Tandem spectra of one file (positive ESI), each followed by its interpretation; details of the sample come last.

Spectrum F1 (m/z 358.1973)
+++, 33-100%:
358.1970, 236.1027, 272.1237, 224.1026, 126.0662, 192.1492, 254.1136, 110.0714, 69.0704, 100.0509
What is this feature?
By mass alone: 126.0662 C5H8N3O+, 110.0714 C5H8N3+, 100.0509 C3H6N3O+, 69.0704 C5H9+. Commonly read as 110.0714 (histidine immonium), though other structures fit. No formula scored well. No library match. Retention 1.7 min.

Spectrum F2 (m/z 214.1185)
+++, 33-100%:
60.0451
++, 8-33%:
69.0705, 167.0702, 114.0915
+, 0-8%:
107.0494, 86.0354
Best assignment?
By mass alone: 114.0915 C6H12NO+, 107.0494 C7H7O+, 69.0705 C5H9+. No formula scored well. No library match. Retention 1.6 min.

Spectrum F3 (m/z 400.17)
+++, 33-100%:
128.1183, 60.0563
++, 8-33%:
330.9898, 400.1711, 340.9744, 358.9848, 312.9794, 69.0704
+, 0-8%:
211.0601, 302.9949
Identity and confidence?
By mass alone: 128.1183 C6H14N3+, 69.0704 C5H9+. No formula scored well. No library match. Retention 1.8 min.

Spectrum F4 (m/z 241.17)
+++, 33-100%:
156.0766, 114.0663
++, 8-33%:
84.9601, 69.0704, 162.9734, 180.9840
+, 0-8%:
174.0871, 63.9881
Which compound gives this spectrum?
By mass alone: 69.0704 C5H9+. No formula scored well. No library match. Retention 1.5 min.

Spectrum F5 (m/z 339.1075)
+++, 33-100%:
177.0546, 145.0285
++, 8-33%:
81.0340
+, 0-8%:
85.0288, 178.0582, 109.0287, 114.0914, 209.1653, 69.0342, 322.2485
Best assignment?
By mass alone: 114.0914 C6H12NO+, 109.0287 C6H5O2+, 85.0288 C4H5O2+, 81.0340 C5H5O+. No formula scored well. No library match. Retention 1.6 min.

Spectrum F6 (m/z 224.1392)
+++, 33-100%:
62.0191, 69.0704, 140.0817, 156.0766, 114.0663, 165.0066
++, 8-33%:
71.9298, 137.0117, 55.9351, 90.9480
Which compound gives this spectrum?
By mass alone: 156.0766 C6H10N3O2+, 140.0817 C6H10N3O+, 114.0663 C4H8N3O+, 69.0704 C5H9+. No formula scored well. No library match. Retention 1.5 min.

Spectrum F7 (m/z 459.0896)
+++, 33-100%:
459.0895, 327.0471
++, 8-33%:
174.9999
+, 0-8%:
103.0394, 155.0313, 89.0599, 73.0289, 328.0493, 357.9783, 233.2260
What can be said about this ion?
By mass alone: 103.0394 C4H7O3+, 89.0599 C4H9O2+, 73.0289 C3H5O2+. No formula scored well. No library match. Retention 1.8 min.

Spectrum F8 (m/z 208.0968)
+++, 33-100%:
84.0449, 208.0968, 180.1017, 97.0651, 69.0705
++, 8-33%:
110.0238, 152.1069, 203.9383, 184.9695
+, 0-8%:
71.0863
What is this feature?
By mass alone: 152.1069 C9H14NO+, 110.0238 C5H4NO2+, 97.0651 C6H9O+, 84.0449 C4H6NO+. Commonly read as 84.0449 (glutamate or glutamine fragment), though other structures fit. No formula scored well. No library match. Retention 1.4 min.

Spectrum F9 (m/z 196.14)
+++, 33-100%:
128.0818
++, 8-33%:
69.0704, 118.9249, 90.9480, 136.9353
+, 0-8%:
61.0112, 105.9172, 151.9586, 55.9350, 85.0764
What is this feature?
No formula scored well. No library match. Retention 1.6 min.

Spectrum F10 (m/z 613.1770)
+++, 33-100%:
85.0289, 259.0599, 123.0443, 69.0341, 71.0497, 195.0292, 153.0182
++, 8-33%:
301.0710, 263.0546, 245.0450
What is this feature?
By mass alone: 123.0443 C7H7O2+, 85.0289 C4H5O2+, 71.0497 C4H7O+. No formula scored well. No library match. Retention 1.6 min.

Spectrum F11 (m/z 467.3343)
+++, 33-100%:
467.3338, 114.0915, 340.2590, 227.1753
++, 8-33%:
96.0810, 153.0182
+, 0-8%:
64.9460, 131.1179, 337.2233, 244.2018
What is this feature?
By mass alone: 131.1179 C6H15N2O+, 114.0915 C6H12NO+, 96.0810 C6H10N+. No formula scored well. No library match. Retention 1.5 min.

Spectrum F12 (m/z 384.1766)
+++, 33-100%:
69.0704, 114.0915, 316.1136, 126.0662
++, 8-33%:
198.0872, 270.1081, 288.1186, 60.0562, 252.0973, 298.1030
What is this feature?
By mass alone: 126.0662 C5H8N3O+, 114.0915 C6H12NO+, 69.0704 C5H9+. No formula scored well. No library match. Retention 1.6 min.

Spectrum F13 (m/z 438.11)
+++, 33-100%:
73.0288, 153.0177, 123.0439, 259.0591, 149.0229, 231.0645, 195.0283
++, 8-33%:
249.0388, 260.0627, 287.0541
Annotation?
Best ion formula, uncertain: C20H21O11+. What was isolated is the M+1 isotope of that ion. (p = 0.66). Retention 1.8 min.

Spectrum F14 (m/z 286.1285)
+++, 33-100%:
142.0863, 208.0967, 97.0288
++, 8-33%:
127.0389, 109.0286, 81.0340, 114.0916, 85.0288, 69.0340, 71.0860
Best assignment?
By mass alone: 142.0863 C7H12NO2+, 127.0389 C6H7O3+, 114.0916 C6H12NO+, 109.0286 C6H5O2+, 97.0288 C5H5O2+, 85.0288 C4H5O2+, 81.0340 C5H5O+, 71.0860 C5H11+, 69.0340 C4H5O+. No formula scored well. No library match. Retention 1.4 min.

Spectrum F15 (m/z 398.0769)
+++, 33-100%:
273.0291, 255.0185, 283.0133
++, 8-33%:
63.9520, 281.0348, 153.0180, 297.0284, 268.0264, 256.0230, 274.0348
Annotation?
Probably not a sample metabolite as such: iron adduct ion, FeC15H22N2O7+. (p = 0.76). Retention 1.4 min.

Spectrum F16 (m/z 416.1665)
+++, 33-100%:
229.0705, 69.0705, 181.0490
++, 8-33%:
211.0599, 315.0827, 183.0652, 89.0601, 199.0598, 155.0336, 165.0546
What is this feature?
By mass alone: 89.0601 C4H9O2+, 69.0705 C5H9+. Commonly read as 89.0601 (polyethylene glycol unit), though other structures fit. No formula scored well. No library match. Retention 1.7 min.

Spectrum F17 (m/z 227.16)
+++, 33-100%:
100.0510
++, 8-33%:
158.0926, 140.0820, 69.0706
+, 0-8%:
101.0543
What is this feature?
By mass alone: 140.0820 C6H10N3O+, 100.0510 C3H6N3O+. No formula scored well. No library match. Retention 1.8 min.

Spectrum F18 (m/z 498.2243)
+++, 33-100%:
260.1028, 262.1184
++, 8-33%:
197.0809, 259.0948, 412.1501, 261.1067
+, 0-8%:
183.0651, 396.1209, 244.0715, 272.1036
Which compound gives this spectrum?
No formula scored well. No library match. Retention 1.7 min.

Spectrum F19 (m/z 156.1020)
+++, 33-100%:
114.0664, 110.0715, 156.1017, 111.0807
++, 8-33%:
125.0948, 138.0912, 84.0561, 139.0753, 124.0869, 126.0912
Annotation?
By mass alone: 138.0912 C8H12NO+, 126.0912 C7H12NO+, 124.0869 C6H10N3+, 114.0664 C4H8N3O+, 111.0807 C7H11O+, 110.0715 C5H8N3+, 84.0561 C3H6N3+. Commonly read as 110.0715 (histidine immonium), though other structures fit. No formula scored well. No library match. Retention 1.5 min.

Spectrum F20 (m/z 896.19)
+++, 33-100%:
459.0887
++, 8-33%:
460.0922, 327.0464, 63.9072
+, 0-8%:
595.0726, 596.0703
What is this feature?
Best ion formula, uncertain: C40H40NaO22+. What was isolated is the M+1 isotope of that ion. Retention 1.8 min.

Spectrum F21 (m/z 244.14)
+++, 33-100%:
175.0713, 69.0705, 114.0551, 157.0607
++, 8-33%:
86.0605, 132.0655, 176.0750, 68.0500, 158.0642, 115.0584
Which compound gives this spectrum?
By mass alone: 157.0607 C6H9N2O3+. No formula scored well. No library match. Retention 1.5 min.

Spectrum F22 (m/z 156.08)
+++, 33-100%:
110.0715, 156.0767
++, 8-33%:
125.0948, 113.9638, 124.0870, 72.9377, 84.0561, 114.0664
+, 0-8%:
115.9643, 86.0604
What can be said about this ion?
No formula scored well. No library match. Retention 1.4 min.

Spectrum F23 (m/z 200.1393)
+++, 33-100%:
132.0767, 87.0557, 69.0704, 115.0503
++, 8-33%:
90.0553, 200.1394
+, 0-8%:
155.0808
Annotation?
By mass alone: 115.0503 C4H7N2O2+, 90.0553 C3H8NO2+, 87.0557 C3H7N2O+, 69.0704 C5H9+. No formula scored well. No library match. Retention 1.5 min.

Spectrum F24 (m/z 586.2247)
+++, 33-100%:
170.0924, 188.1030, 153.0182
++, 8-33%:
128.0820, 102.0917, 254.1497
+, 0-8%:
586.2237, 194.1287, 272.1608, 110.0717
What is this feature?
By mass alone: 170.0924 C7H12N3O2+, 128.0820 C5H10N3O+, 102.0917 C5H12NO+. No formula scored well. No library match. Retention 1.4 min.

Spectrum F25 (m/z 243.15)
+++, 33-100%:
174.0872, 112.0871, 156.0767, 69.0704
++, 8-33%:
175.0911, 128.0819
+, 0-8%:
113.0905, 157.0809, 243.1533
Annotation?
By mass alone: 69.0704 C5H9+. No formula scored well. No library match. Retention 1.4 min.

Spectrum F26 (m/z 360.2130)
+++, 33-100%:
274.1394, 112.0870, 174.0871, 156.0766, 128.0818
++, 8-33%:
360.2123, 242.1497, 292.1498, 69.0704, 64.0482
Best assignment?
By mass alone: 174.0871 C6H12N3O3+, 156.0766 C6H10N3O2+, 128.0818 C5H10N3O+, 112.0870 C5H10N3+, 69.0704 C5H9+. No formula scored well. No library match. Retention 1.4 min.

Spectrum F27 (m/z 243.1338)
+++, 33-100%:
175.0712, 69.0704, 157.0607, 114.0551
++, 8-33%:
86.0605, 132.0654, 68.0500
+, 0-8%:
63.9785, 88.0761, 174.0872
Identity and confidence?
By mass alone: 157.0607 C6H9N2O3+, 132.0654 C5H10NO3+, 114.0551 C5H8NO2+, 88.0761 C4H10NO+, 86.0605 C4H8NO+, 69.0704 C5H9+, 68.0500 C4H6N+. No formula scored well. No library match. Retention 1.5 min.

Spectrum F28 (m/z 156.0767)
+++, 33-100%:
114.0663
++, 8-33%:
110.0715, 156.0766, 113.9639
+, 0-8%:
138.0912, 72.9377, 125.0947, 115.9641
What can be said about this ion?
By mass alone: 114.0663 C4H8N3O+, 110.0715 C5H8N3+. Commonly read as 110.0715 (histidine immonium), though other structures fit. No formula scored well. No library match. Retention 1.5 min.

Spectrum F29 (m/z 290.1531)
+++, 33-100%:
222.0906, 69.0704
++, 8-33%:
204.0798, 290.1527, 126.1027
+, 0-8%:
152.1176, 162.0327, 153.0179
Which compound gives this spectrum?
By mass alone: 126.1027 C6H12N3+, 69.0704 C5H9+. No formula scored well. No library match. Retention 1.6 min.

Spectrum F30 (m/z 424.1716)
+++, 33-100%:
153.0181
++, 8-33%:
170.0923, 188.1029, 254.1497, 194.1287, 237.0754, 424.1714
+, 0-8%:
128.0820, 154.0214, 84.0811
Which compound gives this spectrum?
By mass alone: 170.0923 C7H12N3O2+, 128.0820 C5H10N3O+. No formula scored well. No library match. Retention 1.8 min.

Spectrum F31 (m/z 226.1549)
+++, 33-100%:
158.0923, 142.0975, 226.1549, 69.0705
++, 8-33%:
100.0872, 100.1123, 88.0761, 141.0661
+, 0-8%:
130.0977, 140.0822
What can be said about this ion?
By mass alone: 158.0923 C6H12N3O2+, 142.0975 C6H12N3O+, 141.0661 C6H9N2O2+, 130.0977 C5H12N3O+, 100.1123 C6H14N+, 100.0872 C4H10N3+, 88.0761 C4H10NO+, 69.0705 C5H9+. No formula scored well. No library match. Retention 1.4 min.

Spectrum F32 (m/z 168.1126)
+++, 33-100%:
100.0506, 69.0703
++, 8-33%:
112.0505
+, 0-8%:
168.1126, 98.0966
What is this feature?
By mass alone: 112.0505 C4H6N3O+, 100.0506 C3H6N3O+, 98.0966 C6H12N+, 69.0703 C5H9+. No formula scored well. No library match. Retention 1.8 min.

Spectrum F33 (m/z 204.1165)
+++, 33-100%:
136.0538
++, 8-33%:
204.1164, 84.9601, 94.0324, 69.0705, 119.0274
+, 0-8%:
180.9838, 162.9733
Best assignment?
No formula scored well. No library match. Retention 1.5 min.

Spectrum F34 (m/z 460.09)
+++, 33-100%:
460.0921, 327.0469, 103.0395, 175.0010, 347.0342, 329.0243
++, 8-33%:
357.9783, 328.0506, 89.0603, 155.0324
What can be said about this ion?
By mass alone: 103.0395 C4H7O3+, 89.0603 C4H9O2+. No formula scored well. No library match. Retention 1.8 min.

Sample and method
Organism or sample type: Euphorbiaceae
Acquired on: Q-Exactive Plus
Preparation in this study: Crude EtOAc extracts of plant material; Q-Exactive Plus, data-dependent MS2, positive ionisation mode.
Extract: ethyl acetate
Material: plant crude extract
Setting: New Caledonia
Method: Q-Exactive Plus, ddMS2, positive mode
Project: New Caledonian Euphorbiaceae part1
Accession: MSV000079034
